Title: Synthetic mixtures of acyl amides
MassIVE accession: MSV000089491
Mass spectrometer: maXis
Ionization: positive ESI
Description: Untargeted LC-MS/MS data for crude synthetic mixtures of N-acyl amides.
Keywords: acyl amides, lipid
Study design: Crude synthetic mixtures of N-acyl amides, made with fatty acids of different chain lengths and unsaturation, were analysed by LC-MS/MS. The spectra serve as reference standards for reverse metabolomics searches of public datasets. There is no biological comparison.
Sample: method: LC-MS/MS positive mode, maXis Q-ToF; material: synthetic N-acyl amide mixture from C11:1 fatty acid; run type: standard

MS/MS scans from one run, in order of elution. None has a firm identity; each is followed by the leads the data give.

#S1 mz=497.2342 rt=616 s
121.062, 18 <C6H10NaO+>; 123.041, 100; 123.115, 16; 137.056, 25 <C6H10NaO2+>; 163.074, 21; 165.051, 31; 179.066, 23; 179.105, 13; 181.085, 44 <C10H13O3+>; 193.082, 38; 195.099, 27 <C9H16NaO3+>; 197.080, 13 <C10H13O4+>; 205.084, 14; 209.080, 37 <C11H13O4+>; 219.131, 14; 235.099, 15; 235.136, 16; 237.109, 48 <C11H18NaO4+>; 249.105, 13; 251.124, 34 <C12H20NaO4+>; 253.105, 24 <C11H18NaO5+>; 255.121, 18 <C11H20NaO5+>; 267.119, 43 <C12H20NaO5+>; 277.141, 15 <C14H22NaO4+>; 279.118, 16; 293.138, 22 <C16H21O5+>; 309.165, 18 <C15H26NaO5+ (C8H12O5 lost)>; 311.147, 26; 325.164, 14 <C17H25O6+ (C6H13NaO4 lost)>; 349.227, 13; 367.176, 17 <C19H27O7+ (C4H11NaO3 lost)>; 494.567, 27; 495.230, 20; 495.287, 27; 495.572, 15; 497.235, 35.
Interpretation: Best ion formula, uncertain: C23H38NaO10+.

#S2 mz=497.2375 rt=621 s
123.040, 100; 137.058, 31 <C6H10NaO2+>; 139.074, 29 <C6H12NaO2+>; 163.072, 37 <C8H12NaO2+>; 177.088, 30 <C9H14NaO2+>; 179.066, 31; 179.103, 43 <C9H16NaO2+>; 181.083, 45 <C8H14NaO3+>; 193.083, 24 <C9H14NaO3+>; 195.100, 39 <C9H16NaO3+>; 197.077, 56; 209.076, 63; 223.099, 34; 225.073, 28 <C9H14NaO5+>; 235.129, 24 <C12H20NaO3+>; 237.111, 61 <C13H17O4+>; 238.116, 36; 249.108, 25; 249.144, 38; 251.090, 25 <C13H15O5+>; 251.125, 61 <C12H20NaO4+>; 253.110, 22; 253.141, 33 <C12H22NaO4+>; 254.112, 24; 265.104, 56 <C12H18NaO5+>; 279.126, 33; 295.150, 45 <C14H24NaO5+>; 309.160, 25; 311.147, 29; 321.138, 23; 323.144, 27; 325.162, 24 <C15H26NaO6+ (C8H12O4 lost)>; 369.187, 34 <C17H30NaO7+ (C6H8O3 lost)>; 494.562, 52; 495.277, 36; 497.239, 37 <C23H38NaO10+ (precursor)>.
Interpretation: Best ion formula, uncertain: C23H38NaO10+. This scan alone may not settle the call.

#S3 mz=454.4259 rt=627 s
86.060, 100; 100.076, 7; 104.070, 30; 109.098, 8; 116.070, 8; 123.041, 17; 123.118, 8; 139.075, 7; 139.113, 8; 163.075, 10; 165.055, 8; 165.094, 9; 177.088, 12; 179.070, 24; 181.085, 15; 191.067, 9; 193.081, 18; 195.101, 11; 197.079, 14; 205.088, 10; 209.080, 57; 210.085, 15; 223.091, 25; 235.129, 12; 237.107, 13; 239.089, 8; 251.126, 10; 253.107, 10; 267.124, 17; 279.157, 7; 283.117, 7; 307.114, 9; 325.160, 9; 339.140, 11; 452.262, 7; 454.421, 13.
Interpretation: Ion C28H56NO3+, likely [M+H]+ of C28H55NO3; structure open.

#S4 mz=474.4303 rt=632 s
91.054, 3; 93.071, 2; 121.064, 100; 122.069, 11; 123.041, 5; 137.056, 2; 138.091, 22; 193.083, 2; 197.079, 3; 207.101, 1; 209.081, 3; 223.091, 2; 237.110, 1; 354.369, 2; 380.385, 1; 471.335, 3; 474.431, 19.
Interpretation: Candidate ion formulas, none certain: C31H56NO2+, score 0.61. The first would be C31H55NO2 as [M+H]+. Assuming C31H56NO2+: peaks explained: 138.091 C8H12NO+, 121.064 C8H9O+. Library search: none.

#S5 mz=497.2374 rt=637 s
121.061, 40 <C6H10NaO+>; 123.041, 100; 133.032, 58; 137.058, 50 <C6H10NaO2+>; 144.081, 33; 150.059, 46; 163.070, 31; 177.089, 51 <C9H14NaO2+>; 179.069, 52; 179.104, 38 <C9H16NaO2+>; 181.083, 90 <C8H14NaO3+>; 193.086, 36 <C11H13O3+>; 195.099, 81 <C9H16NaO3+>; 197.082, 27; 207.102, 36 <C12H15O3+>; 209.080, 55 <C11H13O4+>; 223.096, 29 <C12H15O4+>; 235.130, 35 <C12H20NaO3+>; 237.105, 61; 249.109, 27 <C12H18NaO4+>; 251.091, 31 <C13H15O5+>; 253.106, 61 <C13H17O5+>; 253.143, 30 <C14H21O4+>; 255.121, 29 <C13H19O5+>; 265.099, 25; 267.121, 41 <C12H20NaO5+>; 271.113, 30; 293.144, 24; 295.148, 54; 309.137, 34; 311.144, 24; 351.182, 27; 365.155, 26 <C17H26NaO7+ (C6H12O3 lost)>; 494.567, 40; 495.252, 62; 497.242, 37.
Interpretation: Best ion formula, uncertain: C23H38NaO10+. This scan alone may not settle the call.

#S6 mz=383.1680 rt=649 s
121.062, 85 <C6H10NaO+>; 123.041, 100; 137.057, 38 <C6H10NaO2+>; 163.073, 60 <C8H12NaO2+>; 165.054, 48 <C9H9O3+>; 179.069, 69 <C10H11O3+>; 179.104, 72 <C9H16NaO2+>; 181.084, 87 <C8H14NaO3+>; 183.061, 38; 193.083, 40 <C9H14NaO3+ (C8H14O5 lost)>; 195.100, 61 <C9H16NaO3+ (C8H12O5 lost)>; 197.078, 32 <C8H14NaO4+ (C9H14O4 lost)>; 209.078, 52 <C9H14NaO4+ (C8H14O4 lost)>; 210.085, 29; 221.078, 30 <C10H14NaO4+ (C7H14O4 lost)>; 223.098, 38; 235.131, 55 <C12H20NaO3+ (C5H8O5 lost)>; 237.110, 67 <C11H18NaO4+ (C6H10O4 lost)>; 251.092, 38; 251.128, 44 <C14H19O4+ (C3H9NaO4 lost)>; 253.105, 44 <C11H18NaO5+ (C6H10O3 lost)>; 254.148, 29; 255.120, 54 <C11H20NaO5+ (C6H8O3 lost)>; 323.148, 28 <C17H23O6+ (H5NaO2 lost)>; 381.189, 91; 383.169, 41 <C17H28NaO8+ (precursor)>.
Interpretation: Ion C17H28NaO8+, likely [M+Na]+ of C17H28O8; structure open.

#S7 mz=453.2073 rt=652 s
123.040, 29; 137.058, 35 <C6H10NaO2+>; 163.073, 30 <C8H12NaO2+>; 166.095, 19; 177.087, 29 <C9H14NaO2+>; 179.103, 28 <C9H16NaO2+>; 181.082, 55 <C8H14NaO3+>; 193.083, 45 <C9H14NaO3+>; 197.079, 26; 205.080, 21; 209.080, 100 <C11H13O4+>; 210.082, 32; 221.118, 26; 223.096, 35 <C12H15O4+>; 235.133, 27 <C14H19O3+>; 237.109, 32 <C11H18NaO4+>; 249.146, 21 <C13H22NaO3+>; 251.092, 30 <C13H15O5+>; 251.126, 36 <C12H20NaO4+>; 253.101, 27; 255.122, 30 <C13H19O5+ (C8H15NaO4 lost)>; 265.141, 27 <C13H22NaO4+ (C8H12O5 lost)>; 267.120, 56 <C12H20NaO5+ (C9H14O4 lost)>; 273.140, 19; 279.155, 18 <C14H24NaO4+ (C7H10O5 lost)>; 281.135, 21 <C13H22NaO5+ (C8H12O4 lost)>; 293.151, 25; 295.151, 19 <C14H24NaO5+ (C7H10O4 lost)>; 309.129, 22 <C14H22NaO6+ (C7H12O3 lost)>; 321.170, 23 <C18H25O5+ (C3H9NaO4 lost)>; 325.123, 20; 335.219, 18 <C18H32NaO4+ (C3H2O5 lost)>; 337.164, 20 <C18H25O6+ (C3H9NaO3 lost)>; 363.180, 39 <C20H27O6+ (CH7NaO3 lost)>; 381.194, 23; 451.235, 55.
Interpretation: Best ion formula, uncertain: C21H34NaO9+. This scan alone may not settle the call.

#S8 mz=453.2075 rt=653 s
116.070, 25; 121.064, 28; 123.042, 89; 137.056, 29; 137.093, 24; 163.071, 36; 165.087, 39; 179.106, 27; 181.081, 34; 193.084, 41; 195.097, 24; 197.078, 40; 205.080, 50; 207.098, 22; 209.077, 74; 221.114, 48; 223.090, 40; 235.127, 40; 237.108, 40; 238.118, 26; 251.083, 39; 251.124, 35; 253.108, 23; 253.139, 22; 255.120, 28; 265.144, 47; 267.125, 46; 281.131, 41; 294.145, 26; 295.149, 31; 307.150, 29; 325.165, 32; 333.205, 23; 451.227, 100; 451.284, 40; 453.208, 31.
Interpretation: Best ion formula, uncertain: C21H34NaO9+. This scan alone may not settle the call.

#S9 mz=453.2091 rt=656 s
116.072, 15; 123.042, 100; 131.068, 20; 137.058, 23 <C6H10NaO2+>; 163.073, 20 <C8H12NaO2+>; 164.083, 19 <C10H12O2+•>; 165.053, 27 <C7H10NaO3+>; 167.031, 16 <C6H8NaO4+>; 179.067, 24 <C8H12NaO3+>; 179.105, 41 <C9H16NaO2+>; 181.082, 23; 193.079, 42; 197.077, 32; 207.093, 17; 209.076, 80; 221.117, 26 <C13H17O3+>; 223.095, 46 <C12H15O4+>; 237.116, 34; 239.091, 15 <C12H15O5+>; 253.101, 17; 263.120, 19; 265.102, 39; 267.119, 19 <C12H20NaO5+ (C9H14O4 lost)>; 277.136, 23; 283.118, 24 <C14H19O6+ (C7H15NaO3 lost)>; 293.137, 23 <C16H21O5+ (C5H13NaO4 lost)>; 295.116, 24; 325.163, 25 <C17H25O6+ (C4H9NaO3 lost)>; 451.223, 43; 453.209, 46 <C21H34NaO9+ (precursor)>.
Interpretation: Best ion formula, uncertain: C21H34NaO9+. This scan alone may not settle the call.

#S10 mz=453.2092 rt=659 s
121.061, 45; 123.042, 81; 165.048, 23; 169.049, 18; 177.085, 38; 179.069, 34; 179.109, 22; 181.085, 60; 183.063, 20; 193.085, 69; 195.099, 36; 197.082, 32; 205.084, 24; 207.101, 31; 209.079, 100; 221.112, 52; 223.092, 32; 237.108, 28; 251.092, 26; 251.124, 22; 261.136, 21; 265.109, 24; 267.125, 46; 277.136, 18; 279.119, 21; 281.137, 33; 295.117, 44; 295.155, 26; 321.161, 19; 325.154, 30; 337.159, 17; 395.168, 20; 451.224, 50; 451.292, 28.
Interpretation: Best ion formula, uncertain: C21H34NaO9+. This scan alone may not settle the call.

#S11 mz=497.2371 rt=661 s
121.062, 21 <C6H10NaO+>; 123.041, 44; 137.056, 22; 144.081, 100; 164.077, 10; 165.087, 11 <C8H14NaO2+>; 177.089, 14 <C9H14NaO2+>; 179.070, 17 <C10H11O3+>; 181.083, 46 <C8H14NaO3+>; 193.084, 16; 195.099, 14 <C9H16NaO3+>; 207.102, 11 <C12H15O3+>; 209.081, 13 <C11H13O4+>; 210.087, 11; 223.094, 24 <C10H16NaO4+>; 224.095, 10; 235.093, 17 <C11H16NaO4+>; 235.125, 13; 237.110, 56; 239.124, 12 <C11H20NaO4+>; 251.092, 10; 251.125, 29 <C12H20NaO4+>; 253.104, 14 <C11H18NaO5+>; 255.120, 14 <C11H20NaO5+>; 265.105, 11; 295.154, 10 <C16H23O5+>; 309.128, 14; 309.167, 18 <C15H26NaO5+ (C8H12O5 lost)>; 311.147, 18 <C14H24NaO6+ (C9H14O4 lost)>; 323.147, 14 <C15H24NaO6+ (C8H14O4 lost)>; 325.158, 16; 337.165, 11 <C18H25O6+ (C5H13NaO4 lost)>; 367.175, 14 <C19H27O7+ (C4H11NaO3 lost)>; 495.212, 14; 495.251, 15; 497.241, 17 <C23H38NaO10+ (precursor)>.
Interpretation: Ion C23H38NaO10+, likely [M+Na]+ of C23H38O10; structure open. This scan alone may not settle the call.

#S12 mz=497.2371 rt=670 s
121.065, 24 <C8H9O+>; 123.041, 100; 137.058, 41 <C6H10NaO2+>; 144.079, 53; 151.073, 25 <C7H12NaO2+>; 163.073, 44 <C8H12NaO2+>; 177.089, 30 <C9H14NaO2+>; 179.067, 33 <C8H12NaO3+>; 179.104, 29 <C9H16NaO2+>; 181.084, 84; 193.083, 45 <C9H14NaO3+>; 197.078, 81 <C8H14NaO4+>; 209.077, 34 <C9H14NaO4+>; 211.092, 21; 221.077, 30; 223.094, 28 <C10H16NaO4+>; 235.128, 26; 237.113, 69; 251.091, 48 <C13H15O5+>; 251.127, 42 <C14H19O4+>; 253.105, 27 <C11H18NaO5+>; 265.103, 28; 267.119, 33 <C12H20NaO5+>; 293.170, 24 <C15H26NaO4+>; 295.154, 52 <C16H23O5+>; 309.169, 22 <C17H25O5+ (C6H13NaO5 lost)>; 311.148, 29 <C16H23O6+ (C7H15NaO4 lost)>; 325.164, 23 <C17H25O6+ (C6H13NaO4 lost)>; 337.162, 23; 351.144, 23; 369.194, 36; 494.564, 30; 495.220, 25; 495.269, 25; 495.434, 48; 497.235, 23 <C23H38NaO10+ (precursor)>.
Interpretation: Ion C23H38NaO10+, likely [M+Na]+ of C23H38O10; structure open. This scan alone may not settle the call.

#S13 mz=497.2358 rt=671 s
121.062, 24 <C6H10NaO+>; 123.042, 100; 137.055, 28; 144.081, 55; 163.072, 18 <C8H12NaO2+>; 164.080, 19; 177.089, 27 <C9H14NaO2+>; 179.066, 50; 181.083, 70 <C8H14NaO3+>; 193.083, 51 <C9H14NaO3+>; 195.102, 31 <C11H15O3+>; 197.074, 23; 205.083, 29 <C10H14NaO3+>; 209.079, 55 <C9H14NaO4+>; 221.110, 20; 223.094, 34 <C10H16NaO4+>; 225.072, 26 <C9H14NaO5+>; 235.097, 26 <C13H15O4+>; 235.129, 52 <C12H20NaO3+>; 237.109, 34 <C11H18NaO4+>; 251.084, 26 <C20H11+>; 251.124, 26; 253.103, 43; 281.135, 21 <C13H22NaO5+>; 293.173, 23 <C17H25O4+>; 295.151, 29 <C14H24NaO5+>; 307.155, 38; 309.128, 22; 309.165, 23 <C15H26NaO5+ (C8H12O5 lost)>; 311.185, 18 <C17H27O5+ (C6H11NaO5 lost)>; 321.129, 19 <C15H22NaO6+ (C8H16O4 lost)>; 365.155, 18 <C17H26NaO7+ (C6H12O3 lost)>; 367.172, 19 <C17H28NaO7+ (C6H10O3 lost)>; 369.187, 20 <C17H30NaO7+ (C6H8O3 lost)>; 495.261, 38; 495.442, 75.
Interpretation: Ion C23H38NaO10+, likely [M+Na]+ of C23H38O10; structure open. This scan alone may not settle the call.

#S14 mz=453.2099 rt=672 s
121.061, 60; 123.041, 96; 132.988, 34; 137.056, 56 <C6H10NaO2+>; 139.070, 28; 164.076, 44; 177.085, 32; 179.104, 29 <C9H16NaO2+>; 193.083, 69 <C9H14NaO3+>; 195.101, 36 <C11H15O3+>; 207.098, 29 <C10H16NaO3+>; 207.137, 28 <C13H19O2+>; 209.079, 94 <C9H14NaO4+>; 211.092, 37; 221.078, 31 <C10H14NaO4+>; 221.116, 49; 235.130, 36 <C12H20NaO3+>; 251.125, 41 <C12H20NaO4+>; 265.104, 54 <C12H18NaO5+ (C9H16O4 lost)>; 267.121, 100 <C12H20NaO5+ (C9H14O4 lost)>; 279.120, 31 <C13H20NaO5+ (C8H14O4 lost)>; 279.160, 30; 281.133, 31; 283.114, 28 <C12H20NaO6+ (C9H14O3 lost)>; 293.177, 28; 295.147, 43; 321.167, 41 <C16H26NaO5+ (C5H8O4 lost)>; 325.160, 38; 326.171, 29 <C17H26O6+•>; 335.186, 30 <C19H27O5+ (C2H7NaO4 lost)>; 365.189, 35; 389.292, 32; 393.202, 31; 395.160, 29; 450.283, 35; 451.226, 65.
Interpretation: Best ion formula, uncertain: C21H34NaO9+.

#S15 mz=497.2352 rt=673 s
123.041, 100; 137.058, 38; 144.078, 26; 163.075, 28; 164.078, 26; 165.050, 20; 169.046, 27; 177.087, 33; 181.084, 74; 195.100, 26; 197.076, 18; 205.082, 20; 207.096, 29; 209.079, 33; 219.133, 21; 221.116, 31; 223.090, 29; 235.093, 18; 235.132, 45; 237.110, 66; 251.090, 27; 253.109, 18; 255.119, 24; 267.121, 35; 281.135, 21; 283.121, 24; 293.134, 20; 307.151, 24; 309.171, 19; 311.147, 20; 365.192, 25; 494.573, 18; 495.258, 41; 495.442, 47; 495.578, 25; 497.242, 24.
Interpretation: Best ion formula, uncertain: C23H38NaO10+. This scan alone may not settle the call.

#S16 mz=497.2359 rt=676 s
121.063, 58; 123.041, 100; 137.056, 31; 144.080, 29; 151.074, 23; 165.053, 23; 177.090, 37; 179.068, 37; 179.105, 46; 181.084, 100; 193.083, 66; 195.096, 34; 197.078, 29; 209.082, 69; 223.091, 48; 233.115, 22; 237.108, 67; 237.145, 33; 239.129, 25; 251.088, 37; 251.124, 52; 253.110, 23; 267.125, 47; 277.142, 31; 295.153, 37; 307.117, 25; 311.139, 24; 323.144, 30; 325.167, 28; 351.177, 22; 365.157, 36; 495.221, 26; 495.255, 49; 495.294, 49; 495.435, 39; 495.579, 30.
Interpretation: Best ion formula, uncertain: C23H38NaO10+. This scan alone may not settle the call.
